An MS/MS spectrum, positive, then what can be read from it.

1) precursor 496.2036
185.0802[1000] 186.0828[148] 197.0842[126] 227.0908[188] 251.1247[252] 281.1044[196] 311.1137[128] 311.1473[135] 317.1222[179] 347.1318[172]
Tentatively Kelampayoside A, COc1cc(OC2OC(COC3OCC(O)(CO)C3O)C(O)C(O)C2O)cc(OC)c1OC or a related isomer (C20H30O13, [M+NH4]+). Elutes at 2.3 min.
Fragment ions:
  185.0802 = C9H13O4+
  197.0842 = C13H11NO+•
  227.0908 = C11H15O5+
  311.1473 = C16H23O6+
  317.1222 = C14H21O8+
  347.1318 = C15H23O9+
Possible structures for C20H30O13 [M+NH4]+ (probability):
  18% COc1cc(OC2OC(COC3OCC(O)C(O)C3O)C(O)C(O)C2O)cc(OC)c1OC
  12% COc1cc(OC2OC(COC3OC(CO)C(O)C3O)C(O)C(O)C2O)cc(OC)c1OC
  5% Kelampayoside A, COc1cc(OC2OC(COC3OCC(O)(CO)C3O)C(O)C(O)C2O)cc(OC)c1OC
  65% other

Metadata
Organism or sample type: Homo sapiens
Instrument: maXis
Preparation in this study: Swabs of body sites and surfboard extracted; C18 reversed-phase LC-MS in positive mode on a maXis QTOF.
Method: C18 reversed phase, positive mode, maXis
Material: skin swab: Naval
Dataset: Surferbiome Ireland
